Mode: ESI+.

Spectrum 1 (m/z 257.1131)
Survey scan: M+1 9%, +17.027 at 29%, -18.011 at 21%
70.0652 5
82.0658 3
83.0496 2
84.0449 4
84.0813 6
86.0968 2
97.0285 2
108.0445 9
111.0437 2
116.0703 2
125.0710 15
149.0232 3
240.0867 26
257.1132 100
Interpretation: [M+H]+ of C11H16N2O5; best candidate, uncertain: 1-(beta-Ribofuranosyl)-1,4-dihydronicotinamide, NC(=O)C1=CN(C2OC(CO)C(O)C2O)C=CC1. Confidence 0.54. Retention 103 s. Energy setting: 30.
Annotated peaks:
  257.1132 precursor
  240.0867 C11H14NO5+ loss of NH3
  149.0232 C8H5O3+ loss of C3H12N2O2
  125.0710 C6H9N2O+ loss of C5H8O4
  116.0703 C5H10NO2+ loss of C6H7NO3
  111.0437 C6H7O2+ loss of C5H10N2O3
  108.0445 C6H6NO+ loss of C5H11NO4
  97.0285 C5H5O2+ loss of C6H12N2O3
  86.0968 C5H12N+ loss of C6H5NO5
  84.0813 C5H10N+ loss of C6H7NO5
  84.0449 C4H6NO+ loss of C7H11NO4
  83.0496 C5H7O+ loss of C6H10N2O4
  82.0658 C5H8N+ loss of C6H9NO5
  70.0652 C4H8N+ loss of C7H9NO5
Possible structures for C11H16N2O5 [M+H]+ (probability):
  0.54 1-(beta-Ribofuranosyl)-1,4-dihydronicotinamide, NC(=O)C1=CN(C2OC(CO)C(O)C2O)C=CC1
  0.03 NC(=O)C1=CN(C2(O)COC(CO)C2O)C=CC1
  0.43 none of these

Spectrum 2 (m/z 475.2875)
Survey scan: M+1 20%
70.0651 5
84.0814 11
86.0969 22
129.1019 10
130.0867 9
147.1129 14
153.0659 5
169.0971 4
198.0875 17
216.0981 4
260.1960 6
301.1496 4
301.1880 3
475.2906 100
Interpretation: Best ion formula, uncertain: C20H39N6O7+. Class: Polypeptides. Confidence 0.67. Retention 111 s. Energy setting: 30.
Annotated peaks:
  475.2906 precursor
  301.1880 C13H25N4O4+ loss of C7H14N2O3
  216.0981 C8H14N3O4+
  198.0875 C8H12N3O3+
  169.0971 C8H13N2O2+
  153.0659 C7H9N2O2+
  147.1129 C6H15N2O2+
  130.0867 C6H12NO2+
  129.1019 C6H13N2O+
  86.0969 C5H12N+
  84.0814 C5H10N+
  70.0651 C4H8N+

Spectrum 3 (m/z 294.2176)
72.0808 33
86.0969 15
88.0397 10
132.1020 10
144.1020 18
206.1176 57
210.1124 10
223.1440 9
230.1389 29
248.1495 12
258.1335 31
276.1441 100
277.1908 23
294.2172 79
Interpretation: Best ion formula, uncertain: C16H28N3O2+. The spectrum may be mixed. Retention 112 s. Energy setting: 30.

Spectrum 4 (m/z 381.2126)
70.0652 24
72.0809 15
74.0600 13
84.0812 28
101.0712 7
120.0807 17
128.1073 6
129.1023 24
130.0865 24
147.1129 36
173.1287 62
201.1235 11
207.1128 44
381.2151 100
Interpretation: Best ion formula, uncertain: C18H29N4O5+. Confidence 0.57. Retention 113 s. Energy setting: 30.
Annotated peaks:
  381.2151 precursor
  207.1128 C11H15N2O2+ loss of C7H14N2O3
  201.1235 C9H17N2O3+ loss of C9H12N2O2
  173.1287 C8H17N2O2+
  147.1129 C6H15N2O2+
  130.0865 C6H12NO2+
  129.1023 C6H13N2O+
  128.1073 C7H14NO+
  120.0807 C8H10N+
  101.0712 C4H9N2O+
  84.0812 C5H10N+
  74.0600 C3H8NO+
  72.0809 C4H10N+
  70.0652 C4H8N+
Possible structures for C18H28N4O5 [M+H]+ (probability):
  0.14 Ala-Tyr-Lys, CC(N)C(=O)NC(Cc1ccc(O)cc1)C(=O)NC(CCCCN)C(=O)O
  0.09 tyrosylalanyllysine, CC(NC(=O)C(N)Cc1ccc(O)cc1)C(=O)NC(CCCCN)C(=O)O
  0.07 serylphenylalanyllysine, NCCCCC(NC(=O)C(Cc1ccccc1)NC(=O)C(N)CO)C(=O)O
  0.05 Phe-Ser-Lys, NCCCCC(NC(=O)C(CO)NC(=O)C(N)Cc1ccccc1)C(=O)O
  0.65 none of these

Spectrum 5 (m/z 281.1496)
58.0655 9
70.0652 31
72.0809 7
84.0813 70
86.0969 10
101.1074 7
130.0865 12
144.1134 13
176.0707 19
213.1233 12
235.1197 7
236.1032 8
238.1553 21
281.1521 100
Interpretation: Small ions: 144.1134 C6H14N3O+, 130.0865 C6H12NO2+, 101.1074 C5H13N2+, 86.0969 C5H12N+, 84.0813 C5H10N+, 72.0809 C4H10N+, 70.0652 C4H8N+, 58.0655 C3H8N+. Formula: undetermined. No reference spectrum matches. The spectrum may be mixed. Retention 114 s. Energy setting: 30.

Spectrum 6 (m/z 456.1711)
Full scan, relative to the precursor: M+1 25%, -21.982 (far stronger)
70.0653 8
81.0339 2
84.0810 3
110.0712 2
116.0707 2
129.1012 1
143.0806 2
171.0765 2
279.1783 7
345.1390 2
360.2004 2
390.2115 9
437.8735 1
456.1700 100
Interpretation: Likely formula C17H31N5O4S2 ([M+Na]+, ion C17H31N5NaO4S2+). Another ion of the same compound would help confirm this. Confidence 0.81. Retention 120 s. Energy setting: 30.
Annotated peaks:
  456.1700 precursor
  390.2115 C17H29N5NaO4+ loss of H2S2
  360.2004 C16H27N5NaO3+ loss of CH4OS2
  345.1390 C12H26N4NaO2S2+ loss of C5H5NO2
  171.0765 C7H11N2O3+
  116.0707 C5H10NO2+
  110.0712 C5H8N3+
  84.0810 C5H10N+
  81.0339 C5H5O+
  70.0653 C4H8N+

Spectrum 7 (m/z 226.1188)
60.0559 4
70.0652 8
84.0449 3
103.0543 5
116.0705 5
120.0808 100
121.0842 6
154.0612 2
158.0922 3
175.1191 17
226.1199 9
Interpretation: Best ion formula, uncertain: C10H16N3O3+. This spectrum alone may not be enough to confirm it. Confidence 0.60. Retention 121 s. Energy setting: 30.
Annotated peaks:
  226.1199 precursor
  120.0808 C8H10N+ loss of C2H6N2O3
  116.0705 C5H10NO2+ loss of C5H6N2O
  103.0543 C8H7+ loss of C2H9N3O3
  70.0652 C4H8N+ loss of C6H8N2O3

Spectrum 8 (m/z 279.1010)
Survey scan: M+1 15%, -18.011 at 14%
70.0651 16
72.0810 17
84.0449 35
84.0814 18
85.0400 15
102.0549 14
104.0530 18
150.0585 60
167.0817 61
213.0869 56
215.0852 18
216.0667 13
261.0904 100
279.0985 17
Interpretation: [M+H]+ of C10H18N2O5S; a weak lead is Glu-Met, CSCCC(NC(=O)C(N)CCC(=O)O)C(=O)O or something close to it. Class: Carboxylic acids and derivatives. Confidence 0.52. Retention 125 s. Energy setting: 30.
Annotated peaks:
  279.0985 precursor
  261.0904 C10H17N2O4S+ loss of H2O
  215.0852 C9H15N2O2S+ loss of CH2O2 + H2O
  213.0869 C9H13N2O4+ loss of CH6OS
  167.0817 C8H11N2O2+ loss of C2H8O3S
  150.0585 C5H12NO2S+ loss of C5H7NO3
  104.0530 C4H10NS+ loss of C6H9NO5
  102.0549 C4H8NO2+ loss of C6H11NO3S
  85.0400 C3H5N2O+ loss of C7H14O4S
  84.0814 C5H10N+ loss of C5H9NO5S
  84.0449 C4H6NO+ loss of C6H13NO4S
  72.0810 C4H10N+
  70.0651 C4H8N+
Possible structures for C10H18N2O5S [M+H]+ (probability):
  0.52 Glu-Met, CSCCC(NC(=O)C(N)CCC(=O)O)C(=O)O
  0.05 gamma-Glutamylmethionine, CSCCC(NC(=O)CCC(N)C(=O)O)C(=O)O
  0.43 none of these

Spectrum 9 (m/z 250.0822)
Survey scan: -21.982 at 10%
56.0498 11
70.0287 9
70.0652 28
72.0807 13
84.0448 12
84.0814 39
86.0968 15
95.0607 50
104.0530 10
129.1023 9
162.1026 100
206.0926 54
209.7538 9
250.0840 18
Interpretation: Best ion formula, uncertain: C11H12N3O4+. Confidence 0.86. Retention 129 s. Energy setting: 30.
Annotated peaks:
  250.0840 precursor
  206.0926 C10H12N3O2+ loss of CO2
  162.1026 C9H12N3+ loss of C2O4
  95.0607 C5H7N2+ loss of C6H5NO4
  84.0448 C4H6NO+ loss of C7H6N2O3
  70.0652 C4H8N+ loss of C7H4N2O4
  70.0287 C3H4NO+ loss of C8H8N2O3
  56.0498 C3H6N+ loss of C8H6N2O4

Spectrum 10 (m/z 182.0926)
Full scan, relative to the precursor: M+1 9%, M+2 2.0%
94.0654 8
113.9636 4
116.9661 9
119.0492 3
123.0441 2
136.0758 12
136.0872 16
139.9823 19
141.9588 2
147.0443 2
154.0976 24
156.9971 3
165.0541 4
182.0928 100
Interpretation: Likely formula C8H11N3O2 ([M+H]+, ion C8H12N3O2+). Retention 140 s. Energy setting: 30.

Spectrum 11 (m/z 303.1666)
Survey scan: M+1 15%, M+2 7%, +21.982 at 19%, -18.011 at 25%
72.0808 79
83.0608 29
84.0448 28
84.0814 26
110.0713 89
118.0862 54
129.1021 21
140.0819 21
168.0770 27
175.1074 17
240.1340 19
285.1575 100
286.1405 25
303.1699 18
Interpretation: Likely formula C12H22N4O5 ([M+H]+, ion C12H23N4O5+). Confidence 0.99. Retention 141 s. Energy setting: 30.
Annotated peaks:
  303.1699 precursor
  286.1405 C12H20N3O5+ loss of NH3
  240.1340 C11H18N3O3+ loss of CH5NO2
  175.1074 C7H15N2O3+ loss of C5H8N2O2
  168.0770 C7H10N3O2+ loss of C5H13NO3
  140.0819 C6H10N3O+ loss of C6H13NO4
  129.1021 C6H13N2O+ loss of C6H10N2O4
  118.0862 C5H12NO2+ loss of C7H11N3O3
  110.0713 C5H8N3+ loss of C7H15NO5
  84.0814 C5H10N+
  84.0448 C4H6NO+
  83.0608 C4H7N2+
  72.0808 C4H10N+
Possible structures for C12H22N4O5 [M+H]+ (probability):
  0.48 Gln-Gly-Val, CC(C)C(NC(=O)CNC(=O)C(N)CCC(N)=O)C(=O)O
  0.52 none of these

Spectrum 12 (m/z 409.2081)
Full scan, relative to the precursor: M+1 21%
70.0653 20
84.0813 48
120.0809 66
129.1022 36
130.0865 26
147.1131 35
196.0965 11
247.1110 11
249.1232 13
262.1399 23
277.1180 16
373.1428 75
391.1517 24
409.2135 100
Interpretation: Small ions: 147.1131 C6H15N2O2+, 130.0865 C6H12NO2+, 129.1022 C6H13N2O+, 120.0809 C8H10N+, 84.0813 C5H10N+, 70.0653 C4H8N+. Formula: undetermined. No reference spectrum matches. Retention 141 s. Energy setting: 30.

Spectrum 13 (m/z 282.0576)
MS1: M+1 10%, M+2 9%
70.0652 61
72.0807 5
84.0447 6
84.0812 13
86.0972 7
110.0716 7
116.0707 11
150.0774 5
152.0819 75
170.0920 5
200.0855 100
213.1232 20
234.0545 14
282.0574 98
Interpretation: Losses from the precursor: CH4S to 234.0545. Ranked ion formulas (unconfirmed): C8H16N3O4S2+ 0.76. The first would be C8H15N3O4S2 as [M+H]+. Under C8H16N3O4S2+: fragments: 234.0545 C7H12N3O4S+, 200.0855 C8H14N3OS+, 170.0920 C7H12N3O2+, 152.0819 C7H10N3O+, 116.0707 C5H10NO2+, 110.0716 C5H8N3+, 86.0972 C5H12N+, 84.0812 C5H10N+, 84.0447 C4H6NO+, 72.0807 C4H10N+, 70.0652 C4H8N+. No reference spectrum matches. Retention 142 s. Energy setting: 30.

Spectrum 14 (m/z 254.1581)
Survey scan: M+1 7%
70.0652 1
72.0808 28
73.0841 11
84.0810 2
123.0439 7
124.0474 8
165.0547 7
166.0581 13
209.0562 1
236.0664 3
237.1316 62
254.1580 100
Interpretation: Composition C13H21N2O3+; not identified further. The selected precursor is its M+1 isotope peak. Retention 152 s. Energy setting: 30.

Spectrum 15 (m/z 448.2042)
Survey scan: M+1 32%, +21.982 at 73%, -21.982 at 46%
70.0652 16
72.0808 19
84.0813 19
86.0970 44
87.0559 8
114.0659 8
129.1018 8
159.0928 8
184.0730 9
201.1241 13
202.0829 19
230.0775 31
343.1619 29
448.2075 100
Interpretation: Small ions: 129.1018 C6H13N2O+, 114.0659 C4H8N3O+, 86.0970 C5H12N+, 84.0813 C5H10N+, 72.0808 C4H10N+, 70.0652 C4H8N+. Formula: undetermined. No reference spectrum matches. Retention 155 s. Energy setting: 30.

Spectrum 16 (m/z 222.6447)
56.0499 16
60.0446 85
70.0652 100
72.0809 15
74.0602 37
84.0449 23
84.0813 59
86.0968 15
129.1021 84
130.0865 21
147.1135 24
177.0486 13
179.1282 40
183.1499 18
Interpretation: Formula: undetermined. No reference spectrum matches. Retention 155 s. Energy setting: 30.

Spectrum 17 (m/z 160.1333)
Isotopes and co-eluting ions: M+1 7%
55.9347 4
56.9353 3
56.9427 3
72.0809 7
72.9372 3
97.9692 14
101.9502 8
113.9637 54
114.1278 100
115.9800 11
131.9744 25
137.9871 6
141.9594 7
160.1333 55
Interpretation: Composition C8H18NO2+; not identified further. Retention 156 s. Energy setting: 30.

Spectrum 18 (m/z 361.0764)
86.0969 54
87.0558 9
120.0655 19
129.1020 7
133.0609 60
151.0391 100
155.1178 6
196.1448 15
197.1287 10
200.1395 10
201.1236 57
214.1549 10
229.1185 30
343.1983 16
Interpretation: Small ions: 155.1178 C8H15N2O+, 129.1020 C6H13N2O+, 120.0655 C4H10NO3+, 87.0558 C3H7N2O+, 86.0969 C5H12N+. Formula: undetermined. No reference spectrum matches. The spectrum may be mixed. Retention 163 s. Energy setting: 30.

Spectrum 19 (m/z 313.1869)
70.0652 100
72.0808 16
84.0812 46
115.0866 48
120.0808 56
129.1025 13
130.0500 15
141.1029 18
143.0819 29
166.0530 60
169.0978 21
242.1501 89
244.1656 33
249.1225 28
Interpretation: Likely formula C14H24N4O4 ([M+H]+, ion C14H25N4O4+). Confidence 0.71. Retention 167 s. Energy setting: 30.
Annotated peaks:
  244.1656 C11H22N3O3+ loss of C3H3NO
  242.1501 C11H20N3O3+ loss of C3H5NO
  169.0978 C8H13N2O2+ loss of C6H12N2O2
  166.0530 C11H6N2+•
  143.0819 C6H11N2O2+ loss of C8H14N2O2
  141.1029 C7H13N2O+ loss of C7H12N2O3
  130.0500 C5H8NO3+ loss of C9H17N3O
  129.1025 C6H13N2O+ loss of C8H12N2O3
  120.0808 C8H10N+ loss of C6H15N3O4
  115.0866 C5H11N2O+ loss of C9H14N2O3
  84.0812 C5H10N+
  72.0808 C4H10N+
  70.0652 C4H8N+

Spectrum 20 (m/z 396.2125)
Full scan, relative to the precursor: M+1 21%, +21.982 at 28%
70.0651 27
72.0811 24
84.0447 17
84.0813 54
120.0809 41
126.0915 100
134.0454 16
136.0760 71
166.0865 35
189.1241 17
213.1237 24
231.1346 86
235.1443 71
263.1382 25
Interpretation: Small ions: 166.0865 C9H12NO2+, 136.0760 C8H10NO+, 126.0915 C7H12NO+, 120.0809 C8H10N+, 84.0813 C5H10N+, 84.0447 C4H6NO+, 72.0811 C4H10N+, 70.0651 C4H8N+. Ranked ion formulas (unconfirmed): C19H30N3O6+ 0.44. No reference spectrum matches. Retention 171 s. Energy setting: 30.

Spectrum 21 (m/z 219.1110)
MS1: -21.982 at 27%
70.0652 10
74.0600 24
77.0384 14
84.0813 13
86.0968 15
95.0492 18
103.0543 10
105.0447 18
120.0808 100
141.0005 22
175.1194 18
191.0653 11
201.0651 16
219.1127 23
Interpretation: Small ions: 120.0808 C8H10N+, 105.0447 C6H5N2+, 103.0543 C8H7+, 95.0492 C6H7O+, 86.0968 C5H12N+, 84.0813 C5H10N+, 77.0384 C6H5+, 74.0600 C3H8NO+, 70.0652 C4H8N+. Formula: undetermined. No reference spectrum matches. Retention 171 s. Energy setting: 30.

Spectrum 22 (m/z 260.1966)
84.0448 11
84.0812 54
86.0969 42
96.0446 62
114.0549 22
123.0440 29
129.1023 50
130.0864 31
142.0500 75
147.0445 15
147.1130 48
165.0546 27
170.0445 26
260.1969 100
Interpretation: Likely formula C12H25N3O3 ([M+H]+, ion C12H26N3O3+). Class: Carboxylic acids and derivatives. Confidence 0.82. The spectrum may be mixed. Retention 178 s. Energy setting: 30.
Annotated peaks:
  260.1969 precursor
  147.1130 C6H15N2O2+ loss of C6H11NO
  142.0500 C6H8NO3+ loss of C6H18N2
  130.0864 C6H12NO2+ loss of C6H14N2O
  129.1023 C6H13N2O+ loss of C6H13NO2
  123.0440 C7H7O2+ loss of C5H19N3O
  114.0549 C5H8NO2+ loss of C7H18N2O
  96.0446 C5H6NO+ loss of C7H20N2O2
  86.0969 C5H12N+ loss of C7H14N2O3
  84.0812 C5H10N+ loss of C7H16N2O3
  84.0448 C4H6NO+ loss of C8H20N2O2

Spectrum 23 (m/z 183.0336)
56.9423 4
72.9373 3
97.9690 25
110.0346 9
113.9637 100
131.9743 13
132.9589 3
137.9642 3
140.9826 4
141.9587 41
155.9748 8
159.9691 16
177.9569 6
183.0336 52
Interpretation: Probably not a sample metabolite as such: iron adduct ion, FeC7H13NO+. Confidence 0.76. The spectrum may be mixed. Retention 182 s. Energy setting: 30.

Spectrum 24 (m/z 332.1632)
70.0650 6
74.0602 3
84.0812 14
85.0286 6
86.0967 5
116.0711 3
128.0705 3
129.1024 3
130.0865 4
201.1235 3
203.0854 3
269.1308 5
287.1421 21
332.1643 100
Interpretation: Best ion formula, uncertain: C14H26N3O4S+. Confidence 0.55. Retention 185 s. Energy setting: 30.
Annotated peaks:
  332.1643 precursor
  287.1421 C13H23N2O3S+ loss of CH3NO
  203.0854 C8H15N2O2S+ loss of C6H11NO2
  201.1235 C9H17N2O3+ loss of C5H9NOS
  130.0865 C6H12NO2+
  129.1024 C6H13N2O+
  128.0705 C6H10NO2+
  116.0711 C5H10NO2+
  86.0967 C5H12N+
  85.0286 C4H5O2+
  84.0812 C5H10N+
  74.0602 C3H8NO+
  70.0650 C4H8N+

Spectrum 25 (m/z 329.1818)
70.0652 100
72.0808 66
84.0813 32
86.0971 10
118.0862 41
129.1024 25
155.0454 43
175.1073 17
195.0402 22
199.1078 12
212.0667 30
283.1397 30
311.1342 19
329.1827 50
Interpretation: Likely formula C14H24N4O5 ([M+H]+, ion C14H25N4O5+). Confidence 0.84. The spectrum may be mixed. Retention 195 s. Energy setting: 30.
Annotated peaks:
  329.1827 precursor
  283.1397 C12H19N4O4+ loss of C2H6O
  212.0667 C8H10N3O4+ loss of C6H15NO
  199.1078 C9H15N2O3+ loss of C5H10N2O2
  175.1073 C7H15N2O3+ loss of C7H10N2O2
  155.0454 C6H7N2O3+ loss of C8H18N2O2
  129.1024 C6H13N2O+
  118.0862 C5H12NO2+
  86.0971 C5H12N+
  84.0813 C5H10N+
  72.0808 C4H10N+
  70.0652 C4H8N+

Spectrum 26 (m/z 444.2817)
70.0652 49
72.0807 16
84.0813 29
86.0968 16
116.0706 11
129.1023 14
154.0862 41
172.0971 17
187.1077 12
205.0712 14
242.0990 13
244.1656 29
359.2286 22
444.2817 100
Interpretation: Best ion formula, uncertain: C20H38N5O6+. Confidence 0.59. Retention 204 s. Energy setting: 30.
Annotated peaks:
  444.2817 precursor
  359.2286 C16H31N4O5+ loss of C4H7NO
  244.1656 C11H22N3O3+
  187.1077 C8H15N2O3+
  172.0971 C8H14NO3+
  154.0862 C8H12NO2+
  129.1023 C6H13N2O+
  116.0706 C5H10NO2+
  86.0968 C5H12N+
  84.0813 C5H10N+
  72.0807 C4H10N+
  70.0652 C4H8N+

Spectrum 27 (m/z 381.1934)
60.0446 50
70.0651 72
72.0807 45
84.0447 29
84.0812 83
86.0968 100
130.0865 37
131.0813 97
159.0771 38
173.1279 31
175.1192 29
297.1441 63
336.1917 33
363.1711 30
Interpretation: Small ions: 159.0771 C6H11N2O3+, 131.0813 C5H11N2O2+, 130.0865 C6H12NO2+, 86.0968 C5H12N+, 84.0812 C5H10N+, 84.0447 C4H6NO+, 72.0807 C4H10N+, 70.0651 C4H8N+, 60.0446 C2H6NO+. Ranked ion formulas (unconfirmed): C19H30N2O4P+ 0.12. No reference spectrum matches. Retention 213 s. Energy setting: 30.

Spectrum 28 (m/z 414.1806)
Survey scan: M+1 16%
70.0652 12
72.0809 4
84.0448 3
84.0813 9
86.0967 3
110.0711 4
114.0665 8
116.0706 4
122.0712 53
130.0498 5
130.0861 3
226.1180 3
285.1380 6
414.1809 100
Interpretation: Losses from the precursor: C5H7NO3 to 285.1380. Small ions: 130.0861 C6H12NO2+, 130.0498 C5H8NO3+, 122.0712 C6H8N3+, 116.0706 C5H10NO2+, 114.0665 C4H8N3O+, 110.0711 C5H8N3+, 86.0967 C5H12N+, 84.0813 C5H10N+, 84.0448 C4H6NO+, 72.0809 C4H10N+, 70.0652 C4H8N+. Ranked ion formulas (unconfirmed): C17H28N5O5S+ 0.22; C25H24N3O3+ 0.10. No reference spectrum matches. Retention 217 s. Energy setting: 30.

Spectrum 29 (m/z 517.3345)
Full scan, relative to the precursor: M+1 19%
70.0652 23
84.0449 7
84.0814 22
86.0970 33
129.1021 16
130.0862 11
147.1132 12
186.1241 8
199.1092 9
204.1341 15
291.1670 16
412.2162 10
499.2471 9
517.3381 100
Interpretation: Small ions: 147.1132 C6H15N2O2+, 130.0862 C6H12NO2+, 129.1021 C6H13N2O+, 86.0970 C5H12N+, 84.0449 C4H6NO+, 70.0652 C4H8N+. Formula: undetermined. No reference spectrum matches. Retention 218 s. Energy setting: 30.

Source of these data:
Instrument: Thermo Q Exactive Orbitrap
Preparation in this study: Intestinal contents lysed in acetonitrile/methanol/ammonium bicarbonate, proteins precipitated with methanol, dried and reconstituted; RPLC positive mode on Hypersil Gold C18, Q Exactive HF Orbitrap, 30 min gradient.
Sample: run type: pooled QC; chromatography: Reversed phase; Thermo Hypersil GOLD aQ (100 x 2.1mm,1.9um); material: Feces
Data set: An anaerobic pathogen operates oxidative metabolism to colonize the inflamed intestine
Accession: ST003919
